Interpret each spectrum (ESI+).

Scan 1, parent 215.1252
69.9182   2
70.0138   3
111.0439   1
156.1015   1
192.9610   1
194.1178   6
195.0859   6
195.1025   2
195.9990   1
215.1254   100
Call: No confident formula. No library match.

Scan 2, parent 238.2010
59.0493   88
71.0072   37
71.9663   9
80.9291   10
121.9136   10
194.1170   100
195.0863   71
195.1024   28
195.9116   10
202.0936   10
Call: No confident formula. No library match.

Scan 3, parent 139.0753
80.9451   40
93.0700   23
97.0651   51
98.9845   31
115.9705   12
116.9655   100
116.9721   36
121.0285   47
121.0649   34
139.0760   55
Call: Likely formula C8H10O2 ([M+H]+, ion C8H11O2+). Some main peaks are unassigned, so the spectrum may be mixed.

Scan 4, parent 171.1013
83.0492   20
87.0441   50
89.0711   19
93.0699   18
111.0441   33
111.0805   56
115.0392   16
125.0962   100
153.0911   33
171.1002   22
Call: Likely formula C9H14O3 ([M+H]+, ion C9H15O3+). Confidence 0.86.
Fragment ions: m/z 171.1002 precursor | m/z 153.0911 C9H13O2+ | m/z 125.0962 C8H13O+ | m/z 115.0392 C5H7O3+ | m/z 111.0805 C7H11O+ | m/z 111.0441 C6H7O2+ | m/z 93.0699 C7H9+ | m/z 87.0441 C4H7O2+ | m/z 83.0492 C5H7O+

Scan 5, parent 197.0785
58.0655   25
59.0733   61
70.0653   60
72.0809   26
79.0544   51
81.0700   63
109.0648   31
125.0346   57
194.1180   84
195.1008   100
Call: Low-mass fragments fit 125.0346 C5H5N2O2+, 81.0700 C6H9+, 58.0655 C3H8N+. No confident formula. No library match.

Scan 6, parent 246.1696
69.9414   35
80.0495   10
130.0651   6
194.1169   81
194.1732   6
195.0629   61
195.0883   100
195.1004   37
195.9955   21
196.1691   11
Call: No confident formula. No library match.

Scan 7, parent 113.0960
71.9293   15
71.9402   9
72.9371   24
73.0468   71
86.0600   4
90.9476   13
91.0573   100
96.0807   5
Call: Ion formula probably C7H13O+. This spectrum alone may not be enough to confirm it. Some main peaks are unassigned, so the spectrum may be mixed.

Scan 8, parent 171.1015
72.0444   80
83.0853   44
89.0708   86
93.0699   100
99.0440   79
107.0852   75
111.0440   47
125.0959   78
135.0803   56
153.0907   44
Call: Likely formula C9H14O3 ([M+H]+, ion C9H15O3+). Confidence 0.87.
Structure candidates for C9H14O3 [M+H]+, most likely first: 5-(4-oxopentyl)oxolan-2-one, CC(=O)CCCC1CCC(=O)O1 (0.18) | 6-(3-oxobutyl)oxan-2-one, CC(=O)CCC1CCCC(=O)O1 (0.04) | not listed (0.78)
Fragment ions: m/z 153.0907 C9H13O2+ | m/z 135.0803 C9H11O+ | m/z 125.0959 C8H13O+ | m/z 111.0440 C6H7O2+ | m/z 107.0852 C8H11+ | m/z 99.0440 C5H7O2+ | m/z 93.0699 C7H9+ | m/z 83.0853 C6H11+

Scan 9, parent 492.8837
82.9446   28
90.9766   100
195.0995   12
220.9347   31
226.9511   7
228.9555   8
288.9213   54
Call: Likely inorganic or metal-containing ion. Confidence 0.80.

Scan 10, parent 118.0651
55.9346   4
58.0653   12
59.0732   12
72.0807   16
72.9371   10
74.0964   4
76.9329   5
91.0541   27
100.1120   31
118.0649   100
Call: Ion formula C8H8N+; adduct and structure open.

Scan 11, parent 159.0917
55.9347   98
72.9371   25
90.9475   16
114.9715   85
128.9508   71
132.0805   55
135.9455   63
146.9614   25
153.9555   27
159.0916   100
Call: Likely inorganic or metal-containing ion. Confidence 0.80.

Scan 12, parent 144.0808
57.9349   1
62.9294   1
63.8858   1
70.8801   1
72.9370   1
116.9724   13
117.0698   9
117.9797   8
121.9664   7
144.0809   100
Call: Ion formula probably C10H10N+. This spectrum alone may not be enough to confirm it.

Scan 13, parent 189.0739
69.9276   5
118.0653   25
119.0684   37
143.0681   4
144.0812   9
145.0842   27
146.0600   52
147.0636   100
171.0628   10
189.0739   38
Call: Likely siloxane background ion. Confidence 0.95.

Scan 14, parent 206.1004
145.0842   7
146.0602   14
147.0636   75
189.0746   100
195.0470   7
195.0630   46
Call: Likely magnesium adduct ion: MgC8H17NO2Na+. Confidence 0.74.

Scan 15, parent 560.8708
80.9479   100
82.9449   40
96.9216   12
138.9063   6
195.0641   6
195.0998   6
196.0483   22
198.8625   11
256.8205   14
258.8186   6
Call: Likely inorganic or metal-containing ion. Confidence 0.80.

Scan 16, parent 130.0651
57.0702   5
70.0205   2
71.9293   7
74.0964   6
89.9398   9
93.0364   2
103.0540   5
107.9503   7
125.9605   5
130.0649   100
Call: Ion formula probably C9H8N+.

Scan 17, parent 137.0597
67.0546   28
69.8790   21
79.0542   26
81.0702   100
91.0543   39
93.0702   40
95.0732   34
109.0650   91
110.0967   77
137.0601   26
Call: Ion formula probably C8H9O2+. This spectrum alone may not be enough to confirm it. Confidence 0.81.
Structure candidates for C8H8O2 [M+H]+, most likely first: Phenylacetic acid, O=C(O)Cc1ccccc1 (0.10) | not listed (0.90)
Fragment ions: m/z 137.0601 precursor | m/z 109.0650 C7H9O+ | m/z 93.0702 C7H9+ | m/z 91.0543 C7H7+ | m/z 81.0702 C6H9+ | m/z 79.0542 C6H7+ | m/z 67.0546 C5H7+

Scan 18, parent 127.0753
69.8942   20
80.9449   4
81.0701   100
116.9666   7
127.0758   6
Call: Likely formula C7H10O2 ([M+H]+, ion C7H11O2+). Confidence 0.73.
Fragment ions: m/z 127.0758 precursor | m/z 81.0701 C6H9+

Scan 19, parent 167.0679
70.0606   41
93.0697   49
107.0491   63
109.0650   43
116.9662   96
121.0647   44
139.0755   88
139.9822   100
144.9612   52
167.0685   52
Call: No confident formula. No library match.

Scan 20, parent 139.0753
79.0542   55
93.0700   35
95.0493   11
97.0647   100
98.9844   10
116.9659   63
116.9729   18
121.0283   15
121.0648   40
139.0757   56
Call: Likely formula C8H10O2 ([M+H]+, ion C8H11O2+). Confidence 0.83.
Fragment ions: m/z 139.0757 precursor | m/z 121.0648 C8H9O+ | m/z 97.0647 C6H9O+ | m/z 95.0493 C6H7O+ | m/z 93.0700 C7H9+ | m/z 79.0542 C6H7+

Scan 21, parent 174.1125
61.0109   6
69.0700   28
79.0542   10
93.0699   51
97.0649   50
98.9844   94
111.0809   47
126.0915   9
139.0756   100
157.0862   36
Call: Likely formula C8H12O3 ([M+NH4]+, ion C8H16NO3+). Confidence 0.89.
Fragment ions: m/z 157.0862 C8H13O3+ | m/z 139.0756 C8H11O2+ | m/z 111.0809 C7H11O+ | m/z 97.0649 C6H9O+ | m/z 93.0699 C7H9+ | m/z 79.0542 C6H7+ | m/z 69.0700 C5H9+

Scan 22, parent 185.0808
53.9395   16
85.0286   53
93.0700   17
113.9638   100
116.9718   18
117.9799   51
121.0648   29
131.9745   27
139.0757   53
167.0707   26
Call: Ion formula probably C9H13O4+. Some main peaks are unassigned, so the spectrum may be mixed.

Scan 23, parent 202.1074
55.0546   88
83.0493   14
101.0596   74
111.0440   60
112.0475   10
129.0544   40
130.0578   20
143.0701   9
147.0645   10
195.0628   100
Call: Ion formula probably C9H16NO4+. Confidence 0.59.
Fragment ions: m/z 147.0645 C6H11O4+ | m/z 143.0701 C7H11O3+ | m/z 129.0544 C6H9O3+ | m/z 111.0440 C6H7O2+ | m/z 101.0596 C5H9O2+ | m/z 83.0493 C5H7O+ | m/z 55.0546 C4H7+

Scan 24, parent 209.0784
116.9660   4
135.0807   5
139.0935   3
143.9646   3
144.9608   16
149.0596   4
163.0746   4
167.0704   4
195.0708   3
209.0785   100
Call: No confident formula. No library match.

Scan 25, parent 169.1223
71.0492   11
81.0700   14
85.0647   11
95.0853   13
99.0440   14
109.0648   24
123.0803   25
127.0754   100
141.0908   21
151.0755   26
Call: Ion formula probably C10H17O2+. This spectrum alone may not be enough to confirm it. Confidence 0.77.
Fragment ions: m/z 141.0908 C8H13O2+ | m/z 127.0754 C7H11O2+ | m/z 123.0803 C8H11O+ | m/z 109.0648 C7H9O+ | m/z 99.0440 C5H7O2+ | m/z 95.0853 C7H11+ | m/z 85.0647 C5H9O+ | m/z 81.0700 C6H9+ | m/z 71.0492 C4H7O+

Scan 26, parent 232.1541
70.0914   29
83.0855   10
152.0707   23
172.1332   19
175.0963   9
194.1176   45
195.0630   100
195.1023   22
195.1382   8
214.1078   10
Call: Ion formula probably C11H22NO4+. Some main peaks are unassigned, so the spectrum may be mixed.

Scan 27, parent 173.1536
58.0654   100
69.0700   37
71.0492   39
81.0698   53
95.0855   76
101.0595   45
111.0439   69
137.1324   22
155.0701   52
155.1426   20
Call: Ion formula C10H21O2+; adduct and structure open. Confidence 1.00.
Fragment ions: m/z 155.1426 C10H19O+ | m/z 137.1324 C10H17+ | m/z 101.0595 C5H9O2+ | m/z 95.0855 C7H11+ | m/z 81.0698 C6H9+ | m/z 71.0492 C4H7O+ | m/z 69.0700 C5H9+

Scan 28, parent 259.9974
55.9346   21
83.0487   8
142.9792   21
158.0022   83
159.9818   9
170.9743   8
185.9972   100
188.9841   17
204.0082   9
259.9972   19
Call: Likely iron adduct ion: FeC8H12O6+. Confidence 0.92.

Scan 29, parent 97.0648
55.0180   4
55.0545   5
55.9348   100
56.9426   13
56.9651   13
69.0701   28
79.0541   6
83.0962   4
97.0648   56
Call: Likely formula C6H8O ([M+H]+, ion C6H9O+). Some main peaks are unassigned, so the spectrum may be mixed.

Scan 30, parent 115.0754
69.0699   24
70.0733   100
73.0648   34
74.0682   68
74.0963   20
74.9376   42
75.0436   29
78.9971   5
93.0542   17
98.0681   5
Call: Ion formula probably C6H11O2+. Some main peaks are unassigned, so the spectrum may be mixed.

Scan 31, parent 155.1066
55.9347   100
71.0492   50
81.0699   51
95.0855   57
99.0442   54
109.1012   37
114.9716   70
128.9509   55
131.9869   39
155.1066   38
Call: Likely formula C9H14O2 ([M+H]+, ion C9H15O2+). Confidence 0.84.
Fragment ions: m/z 155.1066 precursor | m/z 109.1012 C8H13+ | m/z 99.0442 C5H7O2+ | m/z 95.0855 C7H11+ | m/z 81.0699 C6H9+ | m/z 71.0492 C4H7O+

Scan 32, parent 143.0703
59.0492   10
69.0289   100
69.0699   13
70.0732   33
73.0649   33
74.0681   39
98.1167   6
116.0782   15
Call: Likely formula C7H10O3 ([M+H]+, ion C7H11O3+). Some main peaks are unassigned, so the spectrum may be mixed.

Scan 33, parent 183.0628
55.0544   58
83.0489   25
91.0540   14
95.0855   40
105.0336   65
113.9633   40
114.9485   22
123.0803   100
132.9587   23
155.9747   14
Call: Low-mass fragments fit 83.0489 C5H7O+, 55.0544 C4H7+. No confident formula. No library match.

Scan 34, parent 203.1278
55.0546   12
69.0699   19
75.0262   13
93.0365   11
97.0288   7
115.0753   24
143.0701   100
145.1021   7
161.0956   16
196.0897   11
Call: Ion formula probably C10H19O4+. Confidence 0.81.
Fragment ions: m/z 143.0701 C7H11O3+ | m/z 115.0753 C6H11O2+ | m/z 97.0288 C5H5O2+ | m/z 69.0699 C5H9+ | m/z 55.0546 C4H7+
